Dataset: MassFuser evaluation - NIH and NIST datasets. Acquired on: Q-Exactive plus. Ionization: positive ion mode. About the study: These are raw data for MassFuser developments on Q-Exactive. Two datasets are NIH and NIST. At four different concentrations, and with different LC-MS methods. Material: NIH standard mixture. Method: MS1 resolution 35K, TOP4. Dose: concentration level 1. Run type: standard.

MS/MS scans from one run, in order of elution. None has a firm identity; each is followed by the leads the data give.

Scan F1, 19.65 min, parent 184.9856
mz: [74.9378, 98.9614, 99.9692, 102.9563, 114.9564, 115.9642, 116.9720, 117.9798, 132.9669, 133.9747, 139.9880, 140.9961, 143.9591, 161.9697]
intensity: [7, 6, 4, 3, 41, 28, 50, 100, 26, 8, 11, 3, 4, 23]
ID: Likely inorganic or metal-containing ion. Estimated probability 0.80.

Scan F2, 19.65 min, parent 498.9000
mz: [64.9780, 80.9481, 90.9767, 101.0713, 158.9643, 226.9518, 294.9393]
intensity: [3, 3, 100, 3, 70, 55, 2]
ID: Reads as salt cluster ion (C7H3O10F6Na6+). Estimated probability 0.96.

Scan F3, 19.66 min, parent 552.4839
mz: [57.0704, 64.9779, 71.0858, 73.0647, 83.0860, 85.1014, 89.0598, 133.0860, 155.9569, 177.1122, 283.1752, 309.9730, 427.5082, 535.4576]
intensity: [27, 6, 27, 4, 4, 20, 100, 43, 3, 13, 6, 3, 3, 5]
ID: Tentatively CCCCCCCCCCCCCCCCCCOCCOCCOCCOCCOCCOCCO or a related isomer (C30H62O7, [M+NH4]+). Likely class: Organooxygen compounds. Estimated probability 0.66.
Peak formulas, by exact mass: 57.0704: C4H9+; 71.0858: C5H11+; 73.0647: C4H9O+; 85.1014: C6H13+; 283.1752: C12H27O7+; 535.4576: C30H63O7+ (NH3 lost)
Chance of each structure for C30H62O7 [M+NH4]+: CCCCCCCCCCCCCCCCCCOCCOCCOCCOCCOCCOCCO 66%; none of these 34%

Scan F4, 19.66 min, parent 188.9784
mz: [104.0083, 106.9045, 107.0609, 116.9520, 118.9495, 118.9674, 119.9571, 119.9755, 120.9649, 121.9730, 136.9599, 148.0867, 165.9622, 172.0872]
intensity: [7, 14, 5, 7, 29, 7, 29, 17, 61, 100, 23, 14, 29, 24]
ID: Likely inorganic or metal-containing ion. Estimated probability 0.80.

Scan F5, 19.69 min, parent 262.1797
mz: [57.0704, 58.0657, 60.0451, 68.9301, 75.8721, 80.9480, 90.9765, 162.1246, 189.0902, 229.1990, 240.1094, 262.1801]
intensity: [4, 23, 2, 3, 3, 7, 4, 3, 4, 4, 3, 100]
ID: Composition C16H24NO2+; not identified further. A better scan would help confirm this. Estimated probability 0.96.
Peak formulas, by exact mass: 57.0704: C4H9+; 58.0657: C3H8N+; 60.0451: C2H6NO+; 189.0902: C12H13O2+ (C4H11N lost); 262.1801: precursor

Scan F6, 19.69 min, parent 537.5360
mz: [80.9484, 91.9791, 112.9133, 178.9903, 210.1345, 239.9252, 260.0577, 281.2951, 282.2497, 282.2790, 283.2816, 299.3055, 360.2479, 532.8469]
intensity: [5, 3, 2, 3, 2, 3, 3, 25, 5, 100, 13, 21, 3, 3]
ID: Tentatively N-[2-(hexadecanoylamino)ethyl]hexadecanamide, CCCCCCCCCCCCCCCC(=O)NCCNC(=O)CCCCCCCCCCCCCCC or a related isomer (C34H68N2O2, [M+H]+). Likely class: Fatty Acyls. Estimated probability 0.67.
Peak formulas, by exact mass: 281.2951: C18H37N2+; 282.2790: C18H36NO+; 299.3055: C18H39N2O+
Chance of each structure for C34H68N2O2 [M+H]+: N-[2-(hexadecanoylamino)ethyl]hexadecanamide, CCCCCCCCCCCCCCCC(=O)NCCNC(=O)CCCCCCCCCCCCCCC 67%; none of these 33%

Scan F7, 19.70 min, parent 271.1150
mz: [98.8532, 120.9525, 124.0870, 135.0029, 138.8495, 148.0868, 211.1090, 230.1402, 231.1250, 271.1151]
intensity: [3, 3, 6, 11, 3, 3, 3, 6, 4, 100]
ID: Small ions: 148.0868 C8H10N3+, 124.0870 C6H10N3+.

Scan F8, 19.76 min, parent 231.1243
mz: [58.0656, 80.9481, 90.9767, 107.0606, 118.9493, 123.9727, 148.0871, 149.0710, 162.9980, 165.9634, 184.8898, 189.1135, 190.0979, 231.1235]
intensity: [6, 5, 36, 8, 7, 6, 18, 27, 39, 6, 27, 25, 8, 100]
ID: Composition C12H15N4O+; not identified further. Another ion of the same compound would help confirm this.

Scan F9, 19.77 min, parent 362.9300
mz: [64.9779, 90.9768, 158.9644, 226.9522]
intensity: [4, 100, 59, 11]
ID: Reads as salt cluster ion (C2H9O10SNa6+). Estimated probability 0.97.

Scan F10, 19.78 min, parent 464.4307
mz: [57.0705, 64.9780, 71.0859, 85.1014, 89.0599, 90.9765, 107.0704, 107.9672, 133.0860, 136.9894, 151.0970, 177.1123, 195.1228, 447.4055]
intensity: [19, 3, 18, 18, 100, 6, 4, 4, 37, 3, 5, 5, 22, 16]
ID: Tentatively 2-[2-[2-(2-octadecoxyethoxy)ethoxy]ethoxy]ethanol, CCCCCCCCCCCCCCCCCCOCCOCCOCCOCCO or a related isomer (C26H54O5, [M+NH4]+). Likely class: Organooxygen compounds. Estimated probability 0.68.
Peak formulas, by exact mass: 57.0705: C4H9+; 71.0859: C5H11+; 85.1014: C6H13+; 107.0704: C4H11O3+; 151.0970: C6H15O4+; 195.1228: C8H19O5+; 447.4055: C26H55O5+ (NH3 lost)
Chance of each structure for C26H54O5 [M+NH4]+: 2-[2-[2-(2-octadecoxyethoxy)ethoxy]ethoxy]ethanol, CCCCCCCCCCCCCCCCCCOCCOCCOCCOCCO 68%; none of these 32%

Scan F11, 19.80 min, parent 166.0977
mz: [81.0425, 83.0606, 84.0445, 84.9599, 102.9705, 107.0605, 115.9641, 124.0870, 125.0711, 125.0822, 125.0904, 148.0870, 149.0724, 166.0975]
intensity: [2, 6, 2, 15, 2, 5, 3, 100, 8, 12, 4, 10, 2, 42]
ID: Likely formula C8H11N3O ([M+H]+, ion C8H12N3O+). Estimated probability 0.87.
Peak formulas, by exact mass: 83.0606: C4H7N2+ (C4H5NO lost); 107.0605: C6H7N2+ (C2H5NO lost); 124.0870: C6H10N3+ (C2H2O lost); 125.0711: C6H9N2O+ (C2H3N lost); 148.0870: C8H10N3+ (H2O lost); 166.0975: precursor
Chance of each structure for C8H11N3O [M+H]+: N-(2,5-dimethylpyrimidin-4-yl)acetamide, CC(=O)Nc1nc(C)ncc1C (in silico) 9%; CC(=O)Nc1cnc(C)nc1C (in silico) 4%; CC(=O)Nc1nc(C)cnc1C (in silico) 4%; none of these 83%

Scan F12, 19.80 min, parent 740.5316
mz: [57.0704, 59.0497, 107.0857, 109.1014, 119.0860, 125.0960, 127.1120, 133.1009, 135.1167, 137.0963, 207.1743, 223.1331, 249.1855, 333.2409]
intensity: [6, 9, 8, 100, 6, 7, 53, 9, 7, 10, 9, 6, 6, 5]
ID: Likely formula C41H70O10 ([M+NH4]+, ion C41H74NO10+). A better scan would help confirm this. Estimated probability 0.75.
Peak formulas, by exact mass: 57.0704: C4H9+; 59.0497: C3H7O+; 107.0857: C8H11+; 109.1014: C8H13+; 119.0860: C9H11+; 125.0960: C8H13O+; 127.1120: C8H15O+; 133.1009: C10H13+; 135.1167: C10H15+; 137.0963: C9H13O+; 207.1743: C14H23O+; 223.1331: C13H19O3+; 249.1855: C16H25O2+

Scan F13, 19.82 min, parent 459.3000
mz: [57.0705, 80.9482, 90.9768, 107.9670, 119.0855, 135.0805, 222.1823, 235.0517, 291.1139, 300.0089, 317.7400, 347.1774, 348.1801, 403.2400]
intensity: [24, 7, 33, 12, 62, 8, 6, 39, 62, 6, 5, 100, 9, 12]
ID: Likely formula C28H43O3P ([M+H]+, ion C28H44O3P+). Likely class: Benzene and substituted derivatives. Estimated probability 0.83.
Peak formulas, by exact mass: 57.0705: C4H9+; 119.0855: C9H11+; 235.0517: C12H12O3P+; 291.1139: C16H20O3P+; 347.1774: C20H28O3P+; 403.2400: C24H36O3P+ (C4H8 lost)
Chance of each structure for C28H43O3P [M+H]+: bis(2,4-ditert-butylphenyl) hydrogen phosphite, CC(C)(C)c1ccc(OP(O)Oc2ccc(C(C)(C)C)cc2C(C)(C)C)c(C(C)(C)C)c1 49%; bis(3,5-ditert-butylphenyl) hydrogen phosphite, CC(C)(C)c1cc(OP(O)Oc2cc(C(C)(C)C)cc(C(C)(C)C)c2)cc(C(C)(C)C)c1 3%; bis(3,4-ditert-butylphenyl) hydrogen phosphite, CC(C)(C)c1ccc(OP(O)Oc2ccc(C(C)(C)C)c(C(C)(C)C)c2)cc1C(C)(C)C 3%; none of these 45%

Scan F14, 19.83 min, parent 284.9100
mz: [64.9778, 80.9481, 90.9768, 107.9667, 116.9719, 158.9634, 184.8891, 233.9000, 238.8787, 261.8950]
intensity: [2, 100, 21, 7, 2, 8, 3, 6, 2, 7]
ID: Likely inorganic or metal-containing ion. Estimated probability 0.80.

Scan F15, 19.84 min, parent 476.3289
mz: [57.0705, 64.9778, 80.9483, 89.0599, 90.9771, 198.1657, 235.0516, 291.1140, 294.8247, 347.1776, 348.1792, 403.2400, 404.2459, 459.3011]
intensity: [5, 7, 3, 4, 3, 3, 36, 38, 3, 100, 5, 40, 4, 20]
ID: Tentatively bis(2,4-ditert-butylphenyl) hydrogen phosphite, CC(C)(C)c1ccc(OP(O)Oc2ccc(C(C)(C)C)cc2C(C)(C)C)c(C(C)(C)C)c1 (C28H43O3P, [M+NH4]+). Likely class: Benzene and substituted derivatives. Estimated probability 0.57.
Peak formulas, by exact mass: 57.0705: C4H9+; 235.0516: C12H12O3P+; 291.1140: C16H20O3P+; 347.1776: C20H28O3P+; 403.2400: C24H36O3P+ (C4H11N lost); 459.3011: C28H44O3P+ (NH3 lost)
Chance of each structure for C28H43O3P [M+NH4]+: bis(2,4-ditert-butylphenyl) hydrogen phosphite, CC(C)(C)c1ccc(OP(O)Oc2ccc(C(C)(C)C)cc2C(C)(C)C)c(C(C)(C)C)c1 57%; none of these 43%

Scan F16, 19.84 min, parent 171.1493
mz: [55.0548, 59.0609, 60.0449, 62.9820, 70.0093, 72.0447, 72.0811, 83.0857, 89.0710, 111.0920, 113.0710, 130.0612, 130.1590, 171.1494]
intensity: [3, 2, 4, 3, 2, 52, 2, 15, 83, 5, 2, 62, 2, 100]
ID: Tentatively 3-Cyclohexyl-1,1-dimethylurea, CN(C)C(=O)NC1CCCCC1 (C9H18N2O, [M+H]+). Estimated probability 0.52.
Peak formulas, by exact mass: 55.0548: C4H7+; 60.0449: C2H6NO+; 72.0447: C3H6NO+ (C6H13N lost); 83.0857: C6H11+ (C3H8N2O lost); 89.0710: C3H9N2O+ (C6H10 lost); 111.0920: C6H11N2+ (C3H8O lost); 171.1494: precursor
Chance of each structure for C9H18N2O [M+H]+: 3-Cyclohexyl-1,1-dimethylurea, CN(C)C(=O)NC1CCCCC1 52%; none of these 48%

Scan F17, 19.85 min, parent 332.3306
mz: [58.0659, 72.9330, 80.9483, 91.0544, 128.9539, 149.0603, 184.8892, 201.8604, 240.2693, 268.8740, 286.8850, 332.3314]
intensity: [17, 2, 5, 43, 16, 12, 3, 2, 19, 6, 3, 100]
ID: Likely Benzyl-dimethyl-tetradecylammonium, CCCCCCCCCCCCCC[N+](C)(C)Cc1ccccc1 or a close isomer (C23H42N, [M]+). Likely class: Benzene and substituted derivatives. A better scan would help confirm this. Estimated probability 0.88.
Peak formulas, by exact mass: 58.0659: C3H8N+; 91.0544: C7H7+; 240.2693: C16H34N+ (C7H8 lost); 332.3314: precursor
Chance of each structure for C23H42N [M]+: Benzyl-dimethyl-tetradecylammonium, CCCCCCCCCCCCCC[N+](C)(C)Cc1ccccc1 88%; none of these 12%

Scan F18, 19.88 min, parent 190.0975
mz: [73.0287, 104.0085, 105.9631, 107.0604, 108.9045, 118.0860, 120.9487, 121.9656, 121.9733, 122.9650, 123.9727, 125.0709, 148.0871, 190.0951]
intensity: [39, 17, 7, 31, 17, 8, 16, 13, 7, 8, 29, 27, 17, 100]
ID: Neutral losses: C2H2O to 148.0871. Small ions: 148.0871 C8H10N3+, 107.0604 C6H7N2+.

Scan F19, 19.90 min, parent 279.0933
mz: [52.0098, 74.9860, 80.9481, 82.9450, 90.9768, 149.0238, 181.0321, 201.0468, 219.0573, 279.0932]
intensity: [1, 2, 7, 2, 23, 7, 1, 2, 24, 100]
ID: Composition C18H16OP+; not identified further.

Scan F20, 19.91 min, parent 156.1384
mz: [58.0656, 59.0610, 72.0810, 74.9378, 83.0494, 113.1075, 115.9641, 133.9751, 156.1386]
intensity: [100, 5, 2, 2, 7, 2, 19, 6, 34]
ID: Tentatively Triacetonamine, CC1(C)CC(=O)CC(C)(C)N1 or a related isomer (C9H17NO, [M+H]+). Estimated probability 0.65.
Peak formulas, by exact mass: 58.0656: C3H8N+ (C6H10O lost); 83.0494: C5H7O+ (C4H11N lost); 156.1386: precursor
Chance of each structure for C9H17NO [M+H]+: Triacetonamine, CC1(C)CC(=O)CC(C)(C)N1 41%; none of these 59%

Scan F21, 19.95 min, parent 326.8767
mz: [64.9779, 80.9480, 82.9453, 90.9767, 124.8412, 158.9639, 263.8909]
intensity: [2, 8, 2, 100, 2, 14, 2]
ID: Likely inorganic or metal-containing ion. Estimated probability 0.80.

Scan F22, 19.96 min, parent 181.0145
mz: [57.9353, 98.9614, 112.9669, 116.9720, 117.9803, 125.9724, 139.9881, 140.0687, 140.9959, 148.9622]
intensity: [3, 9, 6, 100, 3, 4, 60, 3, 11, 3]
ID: Likely inorganic or metal-containing ion. Estimated probability 0.80.

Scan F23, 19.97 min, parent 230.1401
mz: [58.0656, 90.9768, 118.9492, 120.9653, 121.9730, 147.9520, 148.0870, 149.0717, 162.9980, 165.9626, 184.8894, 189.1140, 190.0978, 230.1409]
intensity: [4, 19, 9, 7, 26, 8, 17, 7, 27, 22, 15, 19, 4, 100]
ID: Best ion formula, uncertain: C12H16N5+. The call may need more than this one scan.

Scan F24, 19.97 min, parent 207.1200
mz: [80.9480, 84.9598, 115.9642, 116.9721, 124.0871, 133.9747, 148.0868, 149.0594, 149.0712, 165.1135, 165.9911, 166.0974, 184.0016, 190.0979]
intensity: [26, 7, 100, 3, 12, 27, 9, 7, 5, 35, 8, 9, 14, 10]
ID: Small ions: 124.0871 C6H10N3+.

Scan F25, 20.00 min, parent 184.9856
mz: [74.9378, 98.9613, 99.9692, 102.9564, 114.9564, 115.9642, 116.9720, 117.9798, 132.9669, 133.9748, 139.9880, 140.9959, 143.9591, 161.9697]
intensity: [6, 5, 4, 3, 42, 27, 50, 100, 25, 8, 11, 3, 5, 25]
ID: Likely inorganic or metal-containing ion. Estimated probability 0.80.

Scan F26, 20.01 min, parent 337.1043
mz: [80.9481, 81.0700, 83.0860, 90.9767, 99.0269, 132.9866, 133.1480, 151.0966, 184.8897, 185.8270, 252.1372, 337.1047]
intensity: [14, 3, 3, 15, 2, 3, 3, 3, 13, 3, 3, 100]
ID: Small ions: 151.0966 C6H15O4+, 83.0860 C6H11+, 81.0700 C6H9+.

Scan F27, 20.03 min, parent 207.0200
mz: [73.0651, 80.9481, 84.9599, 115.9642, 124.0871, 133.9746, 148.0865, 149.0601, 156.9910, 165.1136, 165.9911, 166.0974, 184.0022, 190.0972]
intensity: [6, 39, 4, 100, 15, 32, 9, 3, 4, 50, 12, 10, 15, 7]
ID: No confident match or formula.

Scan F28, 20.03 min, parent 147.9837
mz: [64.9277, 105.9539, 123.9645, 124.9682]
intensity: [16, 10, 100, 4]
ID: Likely inorganic or metal-containing ion. Estimated probability 0.80.

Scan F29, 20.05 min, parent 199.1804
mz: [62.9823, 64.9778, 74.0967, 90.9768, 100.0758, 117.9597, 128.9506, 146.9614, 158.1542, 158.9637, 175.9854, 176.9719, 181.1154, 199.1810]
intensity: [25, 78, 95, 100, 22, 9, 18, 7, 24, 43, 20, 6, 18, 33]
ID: Best ion formula, uncertain: C11H23N2O+. The call may need more than this one scan. Some main peaks are unassigned, so the spectrum may be mixed.
